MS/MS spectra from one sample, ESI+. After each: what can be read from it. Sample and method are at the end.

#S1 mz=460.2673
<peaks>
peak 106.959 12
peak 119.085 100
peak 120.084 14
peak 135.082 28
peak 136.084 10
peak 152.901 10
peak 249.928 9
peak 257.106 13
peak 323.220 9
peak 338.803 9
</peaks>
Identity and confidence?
Composition C26H38NO6+; not identified further. A better scan would help confirm this. Estimated probability 0.97. Retention time: 7.9 min.
Fragment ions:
  119.085 = C9H11+
  323.220 = C19H31O4+ (loss of C7H7NO2)

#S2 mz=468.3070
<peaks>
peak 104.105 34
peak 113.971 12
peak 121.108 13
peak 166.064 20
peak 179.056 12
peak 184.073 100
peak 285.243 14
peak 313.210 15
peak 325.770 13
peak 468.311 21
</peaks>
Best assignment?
Ion formula probably C22H47NO7P+. Retention time: 8.0 min.

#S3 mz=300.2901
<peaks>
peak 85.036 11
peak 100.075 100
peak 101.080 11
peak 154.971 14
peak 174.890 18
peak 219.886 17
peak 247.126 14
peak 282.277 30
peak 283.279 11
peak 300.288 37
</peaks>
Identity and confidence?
Composition C18H38NO2+; not identified further. Retention time: 8.3 min.

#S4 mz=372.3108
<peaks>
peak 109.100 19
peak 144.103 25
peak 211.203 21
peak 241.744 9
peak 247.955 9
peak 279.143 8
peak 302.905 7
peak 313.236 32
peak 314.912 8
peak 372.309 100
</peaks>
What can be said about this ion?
Ion formula probably C21H42NO4+. Retention time: 8.3 min.

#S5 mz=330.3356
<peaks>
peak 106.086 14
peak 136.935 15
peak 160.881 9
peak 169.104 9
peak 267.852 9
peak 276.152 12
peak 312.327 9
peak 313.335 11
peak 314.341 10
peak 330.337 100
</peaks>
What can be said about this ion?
Ion formula probably C20H44NO2+. Retention time: 8.7 min.

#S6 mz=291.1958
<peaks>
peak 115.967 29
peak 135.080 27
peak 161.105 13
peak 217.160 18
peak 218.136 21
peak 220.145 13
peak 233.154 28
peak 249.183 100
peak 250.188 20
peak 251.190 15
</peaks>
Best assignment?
Ion formula probably C18H27O3+. Much of the strong signal is not assigned to this ion. Retention time: 8.7 min.

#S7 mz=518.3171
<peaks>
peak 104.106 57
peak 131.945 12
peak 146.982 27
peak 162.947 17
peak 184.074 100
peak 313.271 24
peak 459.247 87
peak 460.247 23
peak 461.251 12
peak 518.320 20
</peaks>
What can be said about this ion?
Ion formula probably C24H50NNaO7P+. Estimated probability 0.66. Retention time: 8.8 min.
Fragment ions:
  104.106 = C5H14NO+
  146.982 = C2H5NaO4P+
  313.271 = C19H37O3+
  459.247 = C21H41NaO7P+ (loss of C3H9N)
  518.320 = C24H50NNaO7P+ (precursor)

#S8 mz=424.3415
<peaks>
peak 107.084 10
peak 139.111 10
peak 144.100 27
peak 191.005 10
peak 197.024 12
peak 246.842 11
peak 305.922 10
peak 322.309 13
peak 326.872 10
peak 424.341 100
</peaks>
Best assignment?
Composition C25H46NO4+; not identified further. A better scan would help confirm this. Retention time: 8.9 min.

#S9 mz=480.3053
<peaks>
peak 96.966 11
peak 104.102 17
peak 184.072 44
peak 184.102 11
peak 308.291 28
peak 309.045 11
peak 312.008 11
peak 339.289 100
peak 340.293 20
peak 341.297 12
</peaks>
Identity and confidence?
Ion formula probably C23H47NO7P+. Class: Glycerophospholipids. Estimated probability 0.79. Retention time: 8.9 min.
Fragment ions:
  184.072 = C5H15NO4P+
  339.289 = C21H39O3+ (loss of C2H8NO4P)

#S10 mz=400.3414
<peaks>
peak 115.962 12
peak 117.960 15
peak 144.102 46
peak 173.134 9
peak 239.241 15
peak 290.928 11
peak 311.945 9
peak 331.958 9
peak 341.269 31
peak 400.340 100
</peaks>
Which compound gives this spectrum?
Composition C23H46NO4+; not identified further. Retention time: 9.2 min.

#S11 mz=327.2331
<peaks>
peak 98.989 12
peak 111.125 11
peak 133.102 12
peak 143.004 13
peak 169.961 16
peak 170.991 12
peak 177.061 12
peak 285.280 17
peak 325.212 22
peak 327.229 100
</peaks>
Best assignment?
Ion formula probably C22H31O2+. A better scan would help confirm this. Much of the strong signal is not assigned to this ion. Retention time: 9.3 min.

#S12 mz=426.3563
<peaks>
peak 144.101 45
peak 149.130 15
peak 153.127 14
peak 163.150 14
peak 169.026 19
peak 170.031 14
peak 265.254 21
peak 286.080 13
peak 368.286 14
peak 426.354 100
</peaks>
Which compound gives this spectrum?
Ion formula probably C25H48NO4+. Retention time: 9.4 min.

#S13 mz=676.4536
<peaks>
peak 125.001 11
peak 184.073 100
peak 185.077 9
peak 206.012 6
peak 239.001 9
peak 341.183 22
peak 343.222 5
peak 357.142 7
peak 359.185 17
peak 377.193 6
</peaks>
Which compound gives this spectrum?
Ion formula probably C35H67NO9P+. Class: Glycerophospholipids. Estimated probability 0.79. Retention time: 9.4 min.
Fragment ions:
  125.001 = C2H6O4P+
  184.073 = C5H15NO4P+
  343.222 = C15H36O6P+
  377.193 = C14H34O9P+

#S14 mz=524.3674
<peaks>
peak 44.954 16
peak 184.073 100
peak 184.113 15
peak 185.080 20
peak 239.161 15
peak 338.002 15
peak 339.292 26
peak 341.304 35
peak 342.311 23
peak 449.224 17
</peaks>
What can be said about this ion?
Composition C26H55NO7P+; not identified further. A better scan would help confirm this. Retention time: 9.5 min.

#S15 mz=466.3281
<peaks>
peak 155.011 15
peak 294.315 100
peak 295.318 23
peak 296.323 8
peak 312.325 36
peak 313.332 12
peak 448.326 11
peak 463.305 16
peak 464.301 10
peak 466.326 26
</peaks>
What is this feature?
Probably LPE O-18:1, C23H48NO6P, as [M+H]+. Estimated probability 0.76. Retention time: 9.7 min.
Fragment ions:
  155.011 = C3H8O5P+
  294.315 = C20H40N+ (loss of C3H9O6P)
  312.325 = C20H42NO+ (loss of C3H7O5P)
  466.326 = C23H49NO6P+ (precursor)

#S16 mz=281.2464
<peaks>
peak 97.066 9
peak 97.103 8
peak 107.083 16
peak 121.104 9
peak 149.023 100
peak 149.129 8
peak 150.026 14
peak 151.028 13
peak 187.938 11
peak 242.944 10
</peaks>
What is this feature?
Ion formula probably C18H33O2+. Much of the strong signal is not assigned to this ion. Retention time: 10.0 min.

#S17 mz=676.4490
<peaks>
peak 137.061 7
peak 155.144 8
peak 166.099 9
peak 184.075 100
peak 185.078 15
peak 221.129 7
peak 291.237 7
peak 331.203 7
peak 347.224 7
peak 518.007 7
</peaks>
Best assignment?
Ion formula probably C35H67NO9P+. A better scan would help confirm this. Estimated probability 0.75. Retention time: 10.3 min.
Fragment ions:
  184.075 = C12H10NO+
  221.129 = C10H22O3P+

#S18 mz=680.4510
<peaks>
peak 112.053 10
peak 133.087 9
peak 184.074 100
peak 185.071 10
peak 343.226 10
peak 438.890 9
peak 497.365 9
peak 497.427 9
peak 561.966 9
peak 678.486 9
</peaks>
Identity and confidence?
Ion C34H67NO10P+, likely [M+H]+ of C34H66NO10P; structure open. A better scan would help confirm this. Estimated probability 0.70. Retention time: 10.5 min.

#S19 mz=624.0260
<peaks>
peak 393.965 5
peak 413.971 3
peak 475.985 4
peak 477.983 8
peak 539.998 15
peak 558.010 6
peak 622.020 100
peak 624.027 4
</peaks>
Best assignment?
Likely inorganic or metal-containing ion. A better scan would help confirm this. Estimated probability 0.68. Retention time: 10.6 min.

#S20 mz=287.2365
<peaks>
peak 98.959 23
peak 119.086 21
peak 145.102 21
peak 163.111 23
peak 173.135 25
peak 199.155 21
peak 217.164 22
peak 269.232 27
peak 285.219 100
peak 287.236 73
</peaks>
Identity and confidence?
Composition C20H31O+; not identified further. Much of the strong signal is not assigned to this ion. Retention time: 10.6 min.

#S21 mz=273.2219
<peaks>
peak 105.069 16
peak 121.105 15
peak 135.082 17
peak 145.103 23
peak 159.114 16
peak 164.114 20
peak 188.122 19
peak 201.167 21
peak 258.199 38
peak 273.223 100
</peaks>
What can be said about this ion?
Composition C19H29O+; not identified further. A better scan would help confirm this. Much of the strong signal is not assigned to this ion. Retention time: 10.8 min.

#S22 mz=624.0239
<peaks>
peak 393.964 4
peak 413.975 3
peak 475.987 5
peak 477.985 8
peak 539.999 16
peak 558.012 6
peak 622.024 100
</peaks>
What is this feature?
Likely inorganic or metal-containing ion. A better scan would help confirm this. Estimated probability 0.77. Retention time: 11.1 min.

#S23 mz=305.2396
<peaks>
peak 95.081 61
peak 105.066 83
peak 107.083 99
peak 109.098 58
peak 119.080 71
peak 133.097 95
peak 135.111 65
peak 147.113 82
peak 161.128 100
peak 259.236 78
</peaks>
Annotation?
By mass alone: 135.111 C5H15N2O2+. Retention time: 11.1 min.

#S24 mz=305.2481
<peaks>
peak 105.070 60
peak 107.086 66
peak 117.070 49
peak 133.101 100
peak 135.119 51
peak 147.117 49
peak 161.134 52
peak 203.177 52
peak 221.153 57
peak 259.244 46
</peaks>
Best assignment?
Composition C20H33O2+; not identified further. Retention time: 11.2 min.

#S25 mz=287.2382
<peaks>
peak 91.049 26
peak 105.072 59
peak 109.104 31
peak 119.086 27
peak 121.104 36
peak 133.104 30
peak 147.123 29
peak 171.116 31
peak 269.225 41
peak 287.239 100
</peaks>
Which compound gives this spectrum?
By mass alone: 171.116 C13H15+, 119.086 C9H11+. Retention time: 11.2 min.

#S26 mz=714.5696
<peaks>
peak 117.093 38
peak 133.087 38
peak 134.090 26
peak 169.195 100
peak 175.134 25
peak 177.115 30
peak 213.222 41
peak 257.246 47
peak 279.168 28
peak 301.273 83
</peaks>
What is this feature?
By mass alone: 169.195 C12H25+. Retention time: 11.6 min.

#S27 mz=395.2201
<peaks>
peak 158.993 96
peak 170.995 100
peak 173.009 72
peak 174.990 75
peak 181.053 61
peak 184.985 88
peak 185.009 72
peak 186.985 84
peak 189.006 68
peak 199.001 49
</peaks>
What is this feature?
Likely metal adduct ion. A better scan would help confirm this. Estimated probability 0.63. Retention time: 11.6 min.

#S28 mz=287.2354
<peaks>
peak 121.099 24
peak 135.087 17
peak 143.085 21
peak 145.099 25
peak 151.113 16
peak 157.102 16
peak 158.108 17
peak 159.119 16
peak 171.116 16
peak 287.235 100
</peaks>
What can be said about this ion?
Composition C20H31O+; not identified further. Retention time: 11.7 min.

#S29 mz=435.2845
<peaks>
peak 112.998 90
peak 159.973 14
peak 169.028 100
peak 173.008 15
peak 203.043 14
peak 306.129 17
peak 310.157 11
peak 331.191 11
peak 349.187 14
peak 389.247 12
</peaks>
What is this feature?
Ion formula probably C22H44O6P+. A better scan would help confirm this. Retention time: 11.9 min.

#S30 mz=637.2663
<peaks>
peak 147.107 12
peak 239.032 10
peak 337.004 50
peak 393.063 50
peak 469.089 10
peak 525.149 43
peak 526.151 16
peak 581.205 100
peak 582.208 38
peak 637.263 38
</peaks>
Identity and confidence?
Tentative formulas, best first: C31H40F3N4O5S+, score 0.10. Losses from the precursor: C4H8 to 581.205. Retention time: 12.0 min.

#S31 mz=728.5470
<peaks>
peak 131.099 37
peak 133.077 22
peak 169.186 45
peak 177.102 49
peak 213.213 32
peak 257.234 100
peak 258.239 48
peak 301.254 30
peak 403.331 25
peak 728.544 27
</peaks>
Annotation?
Unassigned. Retention time: 12.0 min.

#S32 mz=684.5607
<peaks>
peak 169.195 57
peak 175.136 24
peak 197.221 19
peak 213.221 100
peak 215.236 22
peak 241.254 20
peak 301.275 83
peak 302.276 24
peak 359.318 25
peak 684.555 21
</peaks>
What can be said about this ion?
By mass alone: 169.195 C12H25+. Retention time: 12.1 min.

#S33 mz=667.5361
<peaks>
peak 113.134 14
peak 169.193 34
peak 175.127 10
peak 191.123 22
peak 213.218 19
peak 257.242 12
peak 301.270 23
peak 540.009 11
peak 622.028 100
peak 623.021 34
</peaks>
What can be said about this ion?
No annotation. Retention time: 12.2 min.

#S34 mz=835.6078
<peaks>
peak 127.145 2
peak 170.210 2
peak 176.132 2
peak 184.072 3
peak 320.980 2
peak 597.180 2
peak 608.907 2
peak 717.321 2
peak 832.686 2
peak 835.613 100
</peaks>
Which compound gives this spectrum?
Ion formula probably C44H88N2O10P+. This ion alone may not settle the call. Retention time: 12.2 min.

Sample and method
Organism or sample type: Homo sapiens
Acquired on: maXis
Preparation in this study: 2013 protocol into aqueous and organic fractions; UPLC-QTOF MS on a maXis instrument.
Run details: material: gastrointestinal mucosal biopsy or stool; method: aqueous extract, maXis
Project: Human dataset
Keywords: Human, Gastrointestinal tract
